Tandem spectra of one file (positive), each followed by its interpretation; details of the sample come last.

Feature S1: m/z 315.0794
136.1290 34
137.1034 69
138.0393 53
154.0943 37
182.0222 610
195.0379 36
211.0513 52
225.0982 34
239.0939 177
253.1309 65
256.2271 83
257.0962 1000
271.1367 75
Ion formula probably C10H16N2NaO8+. A better scan would help confirm this. Some main peaks are unassigned, so the spectrum may be mixed. RT 2.9 min.

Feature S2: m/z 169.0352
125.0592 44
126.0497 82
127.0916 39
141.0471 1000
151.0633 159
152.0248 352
Ion formula probably C5H5N4O3+. A better scan would help confirm this. Some main peaks are unassigned, so the spectrum may be mixed. RT 2.9 min.

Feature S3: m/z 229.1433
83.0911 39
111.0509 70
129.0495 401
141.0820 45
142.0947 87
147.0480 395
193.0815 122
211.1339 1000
Composition C12H21O4+; not identified further. A better scan would help confirm this. Confidence 0.91. RT 2.9 min.
Annotated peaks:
- 211.1339 C12H19O3+ loss of H2O

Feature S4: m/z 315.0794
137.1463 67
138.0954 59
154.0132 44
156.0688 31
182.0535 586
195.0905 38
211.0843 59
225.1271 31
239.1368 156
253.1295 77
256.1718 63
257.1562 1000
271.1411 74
Ion formula probably C10H16N2NaO8+. A better scan would help confirm this. Some main peaks are unassigned, so the spectrum may be mixed. RT 2.9 min.

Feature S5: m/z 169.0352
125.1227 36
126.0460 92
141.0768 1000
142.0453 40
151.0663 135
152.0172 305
Ion formula probably C5H5N4O3+. A better scan would help confirm this. Some main peaks are unassigned, so the spectrum may be mixed. RT 2.9 min.

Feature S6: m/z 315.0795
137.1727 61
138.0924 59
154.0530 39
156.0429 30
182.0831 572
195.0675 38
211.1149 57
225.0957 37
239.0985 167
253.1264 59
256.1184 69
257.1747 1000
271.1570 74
Ion formula probably C10H16N2NaO8+. A better scan would help confirm this. Some main peaks are unassigned, so the spectrum may be mixed. RT 2.9 min.

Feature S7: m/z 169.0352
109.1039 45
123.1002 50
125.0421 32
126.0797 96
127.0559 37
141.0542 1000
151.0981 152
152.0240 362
Ion formula probably C5H5N4O3+. A better scan would help confirm this. Some main peaks are unassigned, so the spectrum may be mixed. RT 2.9 min.

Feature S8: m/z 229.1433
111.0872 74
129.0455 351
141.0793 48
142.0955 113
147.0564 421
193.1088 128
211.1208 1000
Composition C12H21O4+; not identified further. A better scan would help confirm this. Some main peaks are unassigned, so the spectrum may be mixed. RT 2.9 min.

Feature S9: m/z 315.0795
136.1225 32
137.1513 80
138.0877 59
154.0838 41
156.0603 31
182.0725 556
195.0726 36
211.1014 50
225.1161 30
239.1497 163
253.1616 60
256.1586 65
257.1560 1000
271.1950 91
Ion formula probably C10H16N2NaO8+. A better scan would help confirm this. Some main peaks are unassigned, so the spectrum may be mixed. RT 2.9 min.

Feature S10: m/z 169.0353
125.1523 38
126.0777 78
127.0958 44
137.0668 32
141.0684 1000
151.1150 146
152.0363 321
Ion formula probably C5H5N4O3+. A better scan would help confirm this. Some main peaks are unassigned, so the spectrum may be mixed. RT 2.9 min.

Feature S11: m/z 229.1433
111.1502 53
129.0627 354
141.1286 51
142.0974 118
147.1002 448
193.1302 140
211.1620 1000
Ion formula probably C12H21O4+. A better scan would help confirm this. Some main peaks are unassigned, so the spectrum may be mixed. RT 2.9 min.

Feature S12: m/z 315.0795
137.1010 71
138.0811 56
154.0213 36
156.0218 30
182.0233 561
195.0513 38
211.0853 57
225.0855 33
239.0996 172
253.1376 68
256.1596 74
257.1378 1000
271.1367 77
Ion formula probably C10H16N2NaO8+. A better scan would help confirm this. Some main peaks are unassigned, so the spectrum may be mixed. RT 3.0 min.

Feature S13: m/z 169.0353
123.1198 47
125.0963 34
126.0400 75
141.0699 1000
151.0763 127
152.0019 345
Ion formula probably C5H5N4O3+. A better scan would help confirm this. Some main peaks are unassigned, so the spectrum may be mixed. RT 3.0 min.

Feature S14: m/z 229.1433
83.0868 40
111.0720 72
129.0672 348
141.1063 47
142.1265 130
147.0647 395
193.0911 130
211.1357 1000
Ion formula probably C12H21O4+. A better scan would help confirm this. RT 3.0 min.

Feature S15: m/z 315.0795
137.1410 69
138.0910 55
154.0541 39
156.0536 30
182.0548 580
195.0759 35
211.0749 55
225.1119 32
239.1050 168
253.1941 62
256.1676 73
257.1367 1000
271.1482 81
Ion formula probably C10H16N2NaO8+. A better scan would help confirm this. Some main peaks are unassigned, so the spectrum may be mixed. RT 3.0 min.

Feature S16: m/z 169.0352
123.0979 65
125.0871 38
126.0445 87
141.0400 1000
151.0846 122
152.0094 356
[M+H]+ of C5H4N4O3, probably Uric acid, O=c1[nH]c(=O)c2[nH]c(O)nc2[nH]1. A better scan would help confirm this. Confidence 0.74. RT 3.0 min.
Annotated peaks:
- 141.0400 C4H5N4O2+ loss of CO
Possible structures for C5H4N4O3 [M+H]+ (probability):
- Uric acid, O=c1[nH]c(=O)c2[nH]c(O)nc2[nH]1 (0.74)
- none of these (0.26)

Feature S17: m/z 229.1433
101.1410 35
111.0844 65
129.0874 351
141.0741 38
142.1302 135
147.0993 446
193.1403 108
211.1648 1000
Ion formula probably C12H21O4+. A better scan would help confirm this. Some main peaks are unassigned, so the spectrum may be mixed. RT 3.0 min.

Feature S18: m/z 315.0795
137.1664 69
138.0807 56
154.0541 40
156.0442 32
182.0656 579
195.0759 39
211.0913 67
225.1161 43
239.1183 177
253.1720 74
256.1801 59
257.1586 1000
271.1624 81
Ion formula probably C10H16N2NaO8+. A better scan would help confirm this. Some main peaks are unassigned, so the spectrum may be mixed. RT 3.0 min.

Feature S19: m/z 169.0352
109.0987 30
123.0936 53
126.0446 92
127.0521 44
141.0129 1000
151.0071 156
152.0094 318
Ion formula probably C5H5N4O3+. A better scan would help confirm this. Some main peaks are unassigned, so the spectrum may be mixed. RT 3.0 min.

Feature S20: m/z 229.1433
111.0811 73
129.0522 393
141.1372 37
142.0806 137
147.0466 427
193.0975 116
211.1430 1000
Ion formula probably C12H21O4+. A better scan would help confirm this. Some main peaks are unassigned, so the spectrum may be mixed. RT 3.0 min.

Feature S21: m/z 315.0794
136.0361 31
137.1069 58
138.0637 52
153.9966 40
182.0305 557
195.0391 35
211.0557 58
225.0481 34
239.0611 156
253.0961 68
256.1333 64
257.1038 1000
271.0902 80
Ion formula probably C10H16N2NaO8+. A better scan would help confirm this. Some main peaks are unassigned, so the spectrum may be mixed. RT 3.0 min.

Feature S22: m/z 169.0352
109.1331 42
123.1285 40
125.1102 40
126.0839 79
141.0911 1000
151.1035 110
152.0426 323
Ion formula probably C5H5N4O3+. A better scan would help confirm this. Some main peaks are unassigned, so the spectrum may be mixed. RT 3.0 min.

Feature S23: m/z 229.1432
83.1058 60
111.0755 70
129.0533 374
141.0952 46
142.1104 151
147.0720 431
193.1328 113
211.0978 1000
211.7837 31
Ion formula probably C12H21O4+. A better scan would help confirm this. Some main peaks are unassigned, so the spectrum may be mixed. RT 3.0 min.

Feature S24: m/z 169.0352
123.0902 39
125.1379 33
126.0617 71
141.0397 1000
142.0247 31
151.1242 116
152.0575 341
[M+H]+ of C5H4N4O3, probably Uric acid, O=c1[nH]c(=O)c2[nH]c(O)nc2[nH]1. A better scan would help confirm this. Confidence 0.74. RT 3.0 min.
Annotated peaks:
- 141.0397 C4H5N4O2+ loss of CO
Possible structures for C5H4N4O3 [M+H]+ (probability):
- Uric acid, O=c1[nH]c(=O)c2[nH]c(O)nc2[nH]1 (0.74)
- none of these (0.26)

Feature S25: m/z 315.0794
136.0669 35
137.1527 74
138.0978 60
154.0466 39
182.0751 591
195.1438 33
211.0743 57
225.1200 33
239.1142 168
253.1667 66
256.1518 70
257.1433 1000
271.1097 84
Ion formula probably C10H16N2NaO8+. A better scan would help confirm this. Some main peaks are unassigned, so the spectrum may be mixed. RT 3.0 min.

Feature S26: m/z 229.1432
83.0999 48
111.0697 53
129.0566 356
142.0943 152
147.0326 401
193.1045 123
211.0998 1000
Ion formula probably C12H21O4+. A better scan would help confirm this. Some main peaks are unassigned, so the spectrum may be mixed. RT 3.0 min.

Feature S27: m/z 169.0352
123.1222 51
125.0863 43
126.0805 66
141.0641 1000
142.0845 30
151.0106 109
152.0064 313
Ion formula probably C5H5N4O3+. A better scan would help confirm this. Some main peaks are unassigned, so the spectrum may be mixed. RT 3.0 min.

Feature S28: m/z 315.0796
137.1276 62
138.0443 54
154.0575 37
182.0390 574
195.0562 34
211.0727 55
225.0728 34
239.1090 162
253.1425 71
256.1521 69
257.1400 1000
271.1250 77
Ion formula probably C10H16N2NaO8+. A better scan would help confirm this. Some main peaks are unassigned, so the spectrum may be mixed. RT 3.0 min.

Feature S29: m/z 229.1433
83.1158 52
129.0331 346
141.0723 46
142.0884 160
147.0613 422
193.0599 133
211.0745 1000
Composition C12H21O4+; not identified further. A better scan would help confirm this. Some main peaks are unassigned, so the spectrum may be mixed. RT 3.0 min.

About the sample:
Organism or sample type: Homo sapiens
Mass spectrometer: LTQ Orbitrap Velos (Thermo Scientific)
Sample: material: maternal plasma
Title: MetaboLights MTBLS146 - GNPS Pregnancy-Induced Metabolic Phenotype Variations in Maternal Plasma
Tags: Homo sapiens
